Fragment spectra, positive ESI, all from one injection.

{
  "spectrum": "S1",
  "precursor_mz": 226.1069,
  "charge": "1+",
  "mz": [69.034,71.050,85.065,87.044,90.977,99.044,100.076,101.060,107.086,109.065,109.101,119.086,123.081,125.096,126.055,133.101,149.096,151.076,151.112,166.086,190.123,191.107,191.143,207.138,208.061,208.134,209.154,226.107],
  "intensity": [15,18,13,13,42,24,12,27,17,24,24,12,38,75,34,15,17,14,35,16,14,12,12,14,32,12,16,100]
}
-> Tentative composition C11H16NO4+. Eluted at 1.9 min.
Assigned peaks: 69.034: C4H5O+; 71.050: C4H7O+; 85.065: C5H9O+; 87.044: C4H7O2+; 99.044: C5H7O2+; 100.076: C5H10NO+; 101.060: C5H9O2+; 107.086: C8H11+; 109.065: C7H9O+; 109.101: C8H13+; 119.086: C9H11+; 123.081: C8H11O+; 125.096: C8H13O+; 126.055: C6H8NO2+; 133.101: C10H13+ (CH3NO4 lost); 149.096: C10H13O+ (CH3NO3 lost); 151.076: C9H11O2+ (C2H5NO2 lost); 151.112: C10H15O+ (CHNO3 lost); 166.086: C9H12NO2+ (C2H4O2 lost); 226.107: C11H16NO4+ (precursor)

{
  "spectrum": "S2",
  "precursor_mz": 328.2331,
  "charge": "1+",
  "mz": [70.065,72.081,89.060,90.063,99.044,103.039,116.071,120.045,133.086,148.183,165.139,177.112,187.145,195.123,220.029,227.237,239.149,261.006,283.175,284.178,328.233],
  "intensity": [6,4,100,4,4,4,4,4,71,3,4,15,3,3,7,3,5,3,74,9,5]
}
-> Tentatively CCOCCOCCOCCOCCOCCOCCO (C14H30O7, [M+NH4]+). Likely class: Organooxygen compounds. Eluted at 1.9 min.
Assigned peaks: 89.060: C4H9O2+; 103.039: C4H7O3+; 133.086: C6H13O3+; 177.112: C8H17O4+; 239.149: C10H23O6+ (C4H11NO lost); 283.175: C12H27O7+ (C2H7N lost); 328.233: C14H34NO7+ (precursor)
Candidates for C14H30O7 [M+NH4]+, with the chance of each: CCOCCOCCOCCOCCOCCOCCO 0.61; other 0.39

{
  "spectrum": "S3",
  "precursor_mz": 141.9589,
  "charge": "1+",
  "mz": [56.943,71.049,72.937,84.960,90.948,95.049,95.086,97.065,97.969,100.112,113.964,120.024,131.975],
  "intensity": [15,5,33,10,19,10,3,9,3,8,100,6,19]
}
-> Likely inorganic or metal-containing ion. Eluted at 2.0 min.

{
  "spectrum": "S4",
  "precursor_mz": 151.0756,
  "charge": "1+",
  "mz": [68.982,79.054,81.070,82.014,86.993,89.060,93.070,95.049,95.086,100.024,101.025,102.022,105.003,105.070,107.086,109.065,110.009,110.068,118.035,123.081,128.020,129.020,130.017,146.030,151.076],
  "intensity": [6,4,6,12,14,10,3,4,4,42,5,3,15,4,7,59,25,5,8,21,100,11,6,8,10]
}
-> Ion formula C9H11O2+; adduct and structure open. Some main peaks are unassigned, so the spectrum may be mixed. Eluted at 2.0 min.

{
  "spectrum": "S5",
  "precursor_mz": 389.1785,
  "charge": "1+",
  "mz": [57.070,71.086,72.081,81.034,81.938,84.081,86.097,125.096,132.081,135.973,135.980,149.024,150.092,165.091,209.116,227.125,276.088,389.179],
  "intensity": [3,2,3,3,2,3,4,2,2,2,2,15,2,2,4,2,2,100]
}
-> Precursor loses C6H10O5 to 227.125, C6H12O6 to 209.116. Small ions: 150.092 C9H12NO+, 132.081 C9H10N+, 125.096 C8H13O+, 86.097 C5H12N+, 84.081 C5H10N+, 81.034 C5H5O+, 72.081 C4H10N+, 71.086 C5H11+, 57.070 C4H9+. No confident formula. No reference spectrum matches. Eluted at 2.0 min.

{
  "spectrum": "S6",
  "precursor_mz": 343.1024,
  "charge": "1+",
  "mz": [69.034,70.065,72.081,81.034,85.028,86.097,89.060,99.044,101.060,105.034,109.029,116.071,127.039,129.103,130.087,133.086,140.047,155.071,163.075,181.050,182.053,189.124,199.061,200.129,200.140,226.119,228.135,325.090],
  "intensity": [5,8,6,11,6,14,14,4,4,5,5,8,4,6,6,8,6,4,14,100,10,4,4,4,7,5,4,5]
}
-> Precursor loses C6H10O5 to 181.050. Small ions: 133.086 C6H13O3+, 130.087 C6H12NO2+, 129.103 C6H13N2O+, 116.071 C5H10NO2+, 89.060 C4H9O2+, 86.097 C5H12N+, 85.028 C4H5O2+, 81.034 C5H5O+, 72.081 C4H10N+, 70.065 C4H8N+. No confident formula. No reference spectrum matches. Eluted at 2.0 min.

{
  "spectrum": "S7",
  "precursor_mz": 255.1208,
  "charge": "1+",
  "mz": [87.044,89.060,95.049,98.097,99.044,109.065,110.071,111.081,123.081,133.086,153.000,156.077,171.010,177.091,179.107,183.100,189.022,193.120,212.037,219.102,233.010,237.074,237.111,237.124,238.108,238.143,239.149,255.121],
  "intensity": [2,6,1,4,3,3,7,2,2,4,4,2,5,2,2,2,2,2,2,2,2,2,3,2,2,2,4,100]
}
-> Tentative composition C11H20NaO5+. The call may need more than this one scan. Eluted at 2.0 min.

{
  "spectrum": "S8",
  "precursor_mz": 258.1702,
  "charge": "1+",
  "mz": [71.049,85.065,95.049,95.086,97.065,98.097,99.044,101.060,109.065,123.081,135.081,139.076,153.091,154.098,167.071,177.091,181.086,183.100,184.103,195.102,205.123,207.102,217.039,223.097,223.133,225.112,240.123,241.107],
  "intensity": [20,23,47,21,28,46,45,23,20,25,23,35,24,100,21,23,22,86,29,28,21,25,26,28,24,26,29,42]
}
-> Ion formula C13H24NO4+; adduct and structure open. Eluted at 2.0 min.
Assigned peaks: 71.049: C4H7O+; 85.065: C5H9O+; 95.049: C6H7O+; 95.086: C7H11+; 97.065: C6H9O+; 99.044: C5H7O2+; 101.060: C5H9O2+; 109.065: C7H9O+; 123.081: C8H11O+; 135.081: C9H11O+; 139.076: C8H11O2+; 153.091: C9H13O2+; 177.091: C11H13O2+ (C2H11NO2 lost); 181.086: C10H13O3+ (C3H11NO lost); 195.102: C11H15O3+ (C2H9NO lost); 205.123: C13H17O2+ (2 H2O + NH3 lost); 223.133: C13H19O3+ (H2O + NH3 lost)

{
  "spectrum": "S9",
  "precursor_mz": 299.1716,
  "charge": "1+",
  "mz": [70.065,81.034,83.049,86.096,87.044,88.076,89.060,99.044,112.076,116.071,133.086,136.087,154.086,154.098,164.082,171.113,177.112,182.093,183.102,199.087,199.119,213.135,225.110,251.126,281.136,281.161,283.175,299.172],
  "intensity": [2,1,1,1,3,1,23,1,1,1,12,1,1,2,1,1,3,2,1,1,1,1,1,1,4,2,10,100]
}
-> Small ions: 154.098 C7H12N3O+, 133.086 C6H13O3+, 116.071 C5H10NO2+, 99.044 C5H7O2+, 89.060 C4H9O2+, 88.076 C4H10NO+, 87.044 C4H7O2+, 70.065 C4H8N+. No confident formula. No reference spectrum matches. Eluted at 2.1 min.

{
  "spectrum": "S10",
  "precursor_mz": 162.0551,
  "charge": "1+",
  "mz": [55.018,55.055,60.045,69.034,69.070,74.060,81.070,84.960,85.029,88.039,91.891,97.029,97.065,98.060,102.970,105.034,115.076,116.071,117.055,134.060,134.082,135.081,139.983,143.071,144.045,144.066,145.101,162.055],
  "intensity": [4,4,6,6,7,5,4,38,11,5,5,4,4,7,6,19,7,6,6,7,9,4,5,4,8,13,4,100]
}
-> Tentative composition C9H8NO2+. Eluted at 2.1 min.

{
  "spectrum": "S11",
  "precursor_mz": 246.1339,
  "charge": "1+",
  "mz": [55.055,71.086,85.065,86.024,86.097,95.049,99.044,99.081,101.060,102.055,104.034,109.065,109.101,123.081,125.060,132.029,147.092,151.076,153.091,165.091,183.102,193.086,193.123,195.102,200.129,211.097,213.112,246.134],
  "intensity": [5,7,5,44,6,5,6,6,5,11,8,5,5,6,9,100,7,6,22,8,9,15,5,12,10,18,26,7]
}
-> Ion formula C11H20NO5+; adduct and structure open. A better scan would help confirm this. Eluted at 2.1 min.
Assigned peaks: 55.055: C4H7+; 71.086: C5H11+; 85.065: C5H9O+; 95.049: C6H7O+; 99.044: C5H7O2+; 99.081: C6H11O+; 101.060: C5H9O2+; 109.065: C7H9O+; 109.101: C8H13+; 123.081: C8H11O+; 125.060: C7H9O2+; 151.076: C9H11O2+ (C2H9NO3 lost); 153.091: C9H13O2+ (C2H7NO3 lost); 165.091: C10H13O2+ (CH7NO3 lost); 183.102: C10H15O3+ (CH5NO2 lost); 193.086: C11H13O3+ (2 H2O + NH3 lost); 200.129: C10H18NO3+ (CH2O2 lost); 211.097: C11H15O4+ (H2O + NH3 lost); 246.134: C11H20NO5+ (precursor)

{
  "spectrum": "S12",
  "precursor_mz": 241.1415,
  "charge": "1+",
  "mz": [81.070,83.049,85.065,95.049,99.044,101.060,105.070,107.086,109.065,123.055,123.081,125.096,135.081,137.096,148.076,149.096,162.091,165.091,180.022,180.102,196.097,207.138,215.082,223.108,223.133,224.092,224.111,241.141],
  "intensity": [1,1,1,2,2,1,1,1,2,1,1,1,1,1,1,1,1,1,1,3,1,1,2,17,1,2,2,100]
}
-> Small ions: 101.060 C5H9O2+, 99.044 C5H7O2+, 85.065 C5H9O+. No confident formula. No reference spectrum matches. Eluted at 2.1 min.

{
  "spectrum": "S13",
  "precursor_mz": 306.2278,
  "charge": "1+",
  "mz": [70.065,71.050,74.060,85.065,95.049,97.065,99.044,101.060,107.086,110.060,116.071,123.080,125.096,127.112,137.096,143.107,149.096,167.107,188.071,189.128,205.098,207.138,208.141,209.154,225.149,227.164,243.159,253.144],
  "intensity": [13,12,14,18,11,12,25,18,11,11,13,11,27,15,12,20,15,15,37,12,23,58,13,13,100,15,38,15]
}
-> Tentative composition C15H32NO5+. A better scan would help confirm this. Eluted at 2.1 min.
Assigned peaks: 71.050: C4H7O+; 85.065: C5H9O+; 95.049: C6H7O+; 97.065: C6H9O+; 99.044: C5H7O2+; 101.060: C5H9O2+; 107.086: C8H11+; 123.080: C8H11O+; 125.096: C8H13O+; 127.112: C8H15O+; 137.096: C9H13O+; 143.107: C8H15O2+; 149.096: C10H13O+; 167.107: C10H15O2+; 189.128: C13H17O+; 207.138: C13H19O2+ (C2H13NO3 lost); 209.154: C13H21O2+ (C2H11NO3 lost); 225.149: C13H21O3+ (C2H11NO2 lost); 227.164: C13H23O3+ (C2H9NO2 lost); 243.159: C13H23O4+ (C2H9NO lost)

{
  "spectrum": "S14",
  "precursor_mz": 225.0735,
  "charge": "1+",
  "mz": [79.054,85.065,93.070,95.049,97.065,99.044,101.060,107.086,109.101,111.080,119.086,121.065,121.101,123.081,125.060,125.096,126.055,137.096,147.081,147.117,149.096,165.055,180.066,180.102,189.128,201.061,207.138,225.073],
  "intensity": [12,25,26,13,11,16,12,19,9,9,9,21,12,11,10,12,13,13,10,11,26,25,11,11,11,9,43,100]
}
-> C9H14NaO5+; most likely C9H14O5 as [M+Na]+. No structure assigned. Eluted at 2.1 min.
Assigned peaks: 79.054: C6H7+; 85.065: C5H9O+; 93.070: C7H9+; 95.049: C6H7O+; 97.065: C6H9O+; 99.044: C5H7O2+; 101.060: C5H9O2+; 107.086: C8H11+; 111.080: C7H11O+; 121.065: C8H9O+; 123.081: C8H11O+; 125.060: C7H9O2+; 165.055: C9H9O3+ (H5NaO2 lost); 225.073: C9H14NaO5+ (precursor)

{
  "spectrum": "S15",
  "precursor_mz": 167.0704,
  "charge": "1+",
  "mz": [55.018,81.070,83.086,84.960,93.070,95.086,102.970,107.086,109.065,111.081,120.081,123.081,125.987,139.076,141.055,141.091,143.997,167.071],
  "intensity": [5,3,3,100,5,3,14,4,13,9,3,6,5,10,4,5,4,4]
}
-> Ion formula C9H11O3+; adduct and structure open. Some main peaks are unassigned, so the spectrum may be mixed. Eluted at 2.1 min.

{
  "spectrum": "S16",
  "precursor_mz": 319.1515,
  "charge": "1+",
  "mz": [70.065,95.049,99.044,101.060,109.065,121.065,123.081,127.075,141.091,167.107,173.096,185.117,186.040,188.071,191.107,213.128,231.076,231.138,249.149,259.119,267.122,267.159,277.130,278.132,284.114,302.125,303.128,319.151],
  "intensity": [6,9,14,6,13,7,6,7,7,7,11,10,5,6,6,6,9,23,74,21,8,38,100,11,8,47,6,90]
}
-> Tentative composition C14H19N6O3+. A better scan would help confirm this. Eluted at 2.1 min.
Assigned peaks: 70.065: C4H8N+; 95.049: C6H7O+; 99.044: C5H7O2+; 101.060: C5H9O2+; 109.065: C7H9O+; 121.065: C8H9O+; 123.081: C8H11O+; 127.075: C7H11O2+; 141.091: C8H13O2+; 167.107: C10H15O2+; 185.117: C10H17O3+; 188.071: C11H10NO2+; 231.076: C12H11N2O3+ (C2H8N4 lost); 249.149: C13H19N3O2+•; 259.119: C13H15N4O2+ (CH4N2O lost); 277.130: C13H17N4O3+ (CH2N2 lost); 284.114: C14H14N5O2+ (H2O + NH3 lost); 302.125: C14H16N5O3+ (NH3 lost); 319.151: C14H19N6O3+ (precursor)

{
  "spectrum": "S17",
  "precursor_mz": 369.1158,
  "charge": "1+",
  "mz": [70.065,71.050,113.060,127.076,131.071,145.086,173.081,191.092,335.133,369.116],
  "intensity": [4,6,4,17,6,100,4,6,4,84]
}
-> Small ions: 145.086 C7H13O3+, 131.071 C6H11O3+, 127.076 C7H11O2+, 71.050 C4H7O+. No confident formula. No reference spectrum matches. Eluted at 2.1 min.

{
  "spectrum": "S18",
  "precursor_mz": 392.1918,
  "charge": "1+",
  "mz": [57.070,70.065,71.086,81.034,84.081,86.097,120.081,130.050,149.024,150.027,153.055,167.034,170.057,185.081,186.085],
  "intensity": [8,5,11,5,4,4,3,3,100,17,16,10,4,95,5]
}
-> Tentative composition C17H30NO9+. Eluted at 2.1 min.
Assigned peaks: 57.070: C4H9+; 71.086: C5H11+; 81.034: C5H5O+; 149.024: C8H5O3+; 153.055: C8H9O3+; 167.034: C8H7O4+; 185.081: C9H13O4+

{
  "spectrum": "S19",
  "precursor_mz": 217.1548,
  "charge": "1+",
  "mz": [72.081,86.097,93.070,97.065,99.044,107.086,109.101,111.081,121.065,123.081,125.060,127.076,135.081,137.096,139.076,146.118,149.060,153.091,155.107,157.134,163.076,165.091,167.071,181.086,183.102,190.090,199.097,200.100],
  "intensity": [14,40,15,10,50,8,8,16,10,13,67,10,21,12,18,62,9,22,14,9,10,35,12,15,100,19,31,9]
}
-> C10H21N2O3+; most likely C10H20N2O3 as [M+H]+. No structure assigned. Eluted at 2.1 min.
Assigned peaks: 72.081: C4H10N+; 86.097: C5H12N+; 93.070: C7H9+; 97.065: C6H9O+; 99.044: C5H7O2+; 107.086: C8H11+; 109.101: C8H13+; 111.081: C7H11O+; 121.065: C8H9O+ (C2H12N2O2 lost); 123.081: C8H11O+ (C2H10N2O2 lost); 125.060: C7H9O2+ (C3H12N2O lost); 127.076: C7H11O2+ (C3H10N2O lost); 135.081: C9H11O+ (CH10N2O2 lost); 137.096: C9H13O+ (CH8N2O2 lost); 139.076: C8H11O2+ (C2H10N2O lost); 146.118: C7H16NO2+ (C3H5NO lost); 153.091: C9H13O2+ (CH8N2O lost); 155.107: C9H15O2+ (CH6N2O lost); 157.134: C8H17N2O+ (C2H4O2 lost)

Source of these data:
Organism or sample type: Homo sapiens
MS platform: Q Exactive
Study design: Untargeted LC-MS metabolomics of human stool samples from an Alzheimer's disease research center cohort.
Material: stool
Study: U19 Stanford ADRC Samples
Repository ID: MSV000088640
